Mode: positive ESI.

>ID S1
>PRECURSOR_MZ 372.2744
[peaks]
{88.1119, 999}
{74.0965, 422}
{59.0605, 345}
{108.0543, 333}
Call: The ion is C20H38NO5+. A better scan would help confirm this. The spectrum may be mixed. Observed at 27.7 min. Collision energy 30.

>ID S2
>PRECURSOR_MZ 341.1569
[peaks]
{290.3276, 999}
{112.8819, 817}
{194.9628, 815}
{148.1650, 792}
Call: The ion is C15H26NaO7+. This ion alone may not settle the call. Some main peaks are unassigned, so the spectrum may be mixed. The spectrum may be mixed. Observed at 27.7 min. Collision energy 30.

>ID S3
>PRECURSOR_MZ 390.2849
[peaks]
{88.1122, 999} "C5H14N+"
{149.0236, 810} "C8H5O3+"
{74.0963, 606} "C4H12N+"
{187.0985, 464} "C12H13NO+•"
{79.9327, 432}
{54.0736, 415}
{80.8721, 387}
{127.0759, 385} "C7H11O2+"
Call: Ion formula probably C20H40NO6+. A better scan would help confirm this. The spectrum may be mixed. Observed at 27.7 min. Collision energy 30.

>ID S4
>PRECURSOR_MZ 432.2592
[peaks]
{88.1119, 999} "C5H14N+"
{113.0612, 320}
{208.0850, 308}
{181.7870, 269}
{99.0436, 261} "C5H7O2+"
{157.0852, 250} "C8H13O3+"
{177.1851, 236}
Call: Ion formula probably C21H38NO8+. A better scan would help confirm this. The spectrum may be mixed. Observed at 27.7 min. Collision energy 30.

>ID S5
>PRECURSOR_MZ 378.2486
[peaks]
{57.0334, 999} "C3H5O+"
{99.0438, 899} "C5H7O2+"
{97.0646, 758} "C6H9O+"
{113.0591, 512} "C6H9O2+"
{74.0964, 509}
{123.0806, 489} "C8H11O+"
{115.0751, 441} "C6H11O2+"
{230.0403, 435}
{137.0952, 372} "C9H13O+"
{70.0390, 359}
Call: Ion formula probably C18H36NO7+. The spectrum may be mixed. Observed at 27.7 min. Collision energy 30.

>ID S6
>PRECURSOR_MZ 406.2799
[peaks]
{88.1120, 999} "C5H14N+"
{97.0649, 730} "C6H9O+"
{225.0163, 591}
{178.1375, 565}
Call: Ion formula probably C20H40NO7+. The spectrum may be mixed. Observed at 27.7 min. Collision energy 30.

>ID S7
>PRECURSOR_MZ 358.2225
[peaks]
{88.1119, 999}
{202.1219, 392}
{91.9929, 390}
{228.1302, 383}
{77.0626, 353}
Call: Ion formula probably C18H32NO6+. A better scan would help confirm this. The spectrum may be mixed. Observed at 27.7 min. Collision energy 30.

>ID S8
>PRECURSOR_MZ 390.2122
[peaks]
{74.0964, 999}
{88.1119, 950}
{115.0762, 713} "C6H11O2+"
{376.8186, 676}
{300.1299, 672}
{109.0645, 609} "C7H9O+"
{241.1160, 589}
Call: Ion formula probably C18H32NO8+. A better scan would help confirm this. The spectrum may be mixed. Observed at 27.7 min. Collision energy 30.

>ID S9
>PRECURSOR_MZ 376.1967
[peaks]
{88.1122, 999}
{113.0596, 857} "C6H9O2+"
{59.0602, 631}
{123.0806, 586} "C8H11O+"
{111.0802, 568} "C7H11O+"
{128.9434, 540}
Call: Ion formula probably C17H30NO8+. A better scan would help confirm this. The spectrum may be mixed. Observed at 27.7 min. Collision energy 30.

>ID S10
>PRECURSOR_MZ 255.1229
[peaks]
{109.1010, 999} "C8H13+"
{111.0444, 797} "C6H7O2+"
{71.0622, 536}
{251.7906, 529}
Call: Ion formula probably C13H19O5+. A better scan would help confirm this. The spectrum may be mixed. Observed at 27.7 min. Collision energy 30.
Possible structures for C13H18O5 [M+H]+ (probability): CC(=O)C(CC(=O)O)C1=C(O)CC(C)(C)CC1=O: 30%; 3-(4,4-dimethyl-2,6-dioxocyclohexyl)-4-oxopentanoic acid, CC(=O)C(CC(=O)O)C1C(=O)CC(C)(C)CC1=O: 3%; not listed: 67%

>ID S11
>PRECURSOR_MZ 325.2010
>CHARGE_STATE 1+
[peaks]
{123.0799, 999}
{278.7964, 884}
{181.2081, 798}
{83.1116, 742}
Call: The ion is C18H29O5+. A better scan would help confirm this. Some main peaks are unassigned, so the spectrum may be mixed. The spectrum may be mixed. Observed at 27.7 min. Collision energy 30.

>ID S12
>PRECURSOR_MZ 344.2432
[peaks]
{88.1120, 999} "C5H14N+"
{233.8788, 309}
{104.9922, 292}
{223.9308, 280}
Call: Ion formula probably C18H34NO5+. The spectrum may be mixed. Observed at 27.7 min. Collision energy 30.

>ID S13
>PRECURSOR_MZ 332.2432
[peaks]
{169.0855, 999} "C9H13O3+"
{97.0646, 564} "C6H9O+"
{148.9756, 530}
{93.1264, 526}
Call: Ion formula probably C17H34NO5+. A better scan would help confirm this. The spectrum may be mixed. Observed at 27.7 min. Collision energy 30.

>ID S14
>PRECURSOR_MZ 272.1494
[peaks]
{167.1069, 999} "C10H15O2+"
{111.0439, 422} "C6H7O2+"
{158.9507, 358}
{152.8529, 306}
{113.0705, 298}
{68.9080, 282}
Call: Likely formula C13H18O5 ([M+NH4]+, ion C13H22NO5+). A better scan would help confirm this. Observed at 27.7 min. Collision energy 30.

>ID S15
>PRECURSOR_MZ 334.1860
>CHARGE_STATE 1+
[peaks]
{97.0646, 999} "C6H9O+"
{113.0597, 864} "C6H9O2+"
{115.0756, 554} "C6H11O2+"
{101.0594, 381} "C5H9O2+"
{99.0438, 341} "C5H7O2+"
{123.0798, 260} "C8H11O+"
{131.0689, 256}
{72.1021, 220}
{109.0646, 194} "C7H9O+"
{97.0236, 180}
Call: Likely formula C15H24O7 ([M+NH4]+, ion C15H28NO7+). The spectrum may be mixed. Observed at 27.7 min. Collision energy 30.

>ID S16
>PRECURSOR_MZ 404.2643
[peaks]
{88.1120, 999} "C5H14N+"
{99.0441, 700} "C5H7O2+"
{74.0965, 557} "C4H12N+"
{95.0859, 499} "C7H11+"
{157.0855, 472} "C8H13O3+"
{152.8978, 401}
Call: Ion formula probably C20H38NO7+. Observed at 27.7 min. Collision energy 30.

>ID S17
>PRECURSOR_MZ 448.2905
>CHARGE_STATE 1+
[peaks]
{88.1120, 999}
{99.0440, 292} "C5H7O2+"
{97.0649, 281} "C6H9O+"
{55.0338, 176}
Call: The ion is C22H42NO8+. A better scan would help confirm this. Observed at 27.7 min. Collision energy 30.

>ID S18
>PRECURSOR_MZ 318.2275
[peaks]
{99.0443, 999} "C5H7O2+"
{97.0649, 919} "C6H9O+"
{115.0755, 809} "C6H11O2+"
{157.0868, 680}
{101.0597, 600} "C5H9O2+"
{113.0597, 586} "C6H9O2+"
{123.0802, 347} "C8H11O+"
{109.0656, 324} "C7H9O+"
{262.2667, 322}
Call: Ion formula probably C16H32NO5+. The spectrum may be mixed. Observed at 27.7 min. Collision energy 30.

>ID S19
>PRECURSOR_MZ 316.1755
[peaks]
{111.0443, 999} "C6H7O2+"
{88.1119, 482} "C5H14N+"
{205.0855, 325} "C12H13O3+"
{241.2058, 324}
Call: Ion formula probably C15H26NO6+. The spectrum may be mixed. Observed at 27.7 min. Collision energy 30.

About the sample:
Acquired on: Thermo Orbitrap ID-X Tribrid
Run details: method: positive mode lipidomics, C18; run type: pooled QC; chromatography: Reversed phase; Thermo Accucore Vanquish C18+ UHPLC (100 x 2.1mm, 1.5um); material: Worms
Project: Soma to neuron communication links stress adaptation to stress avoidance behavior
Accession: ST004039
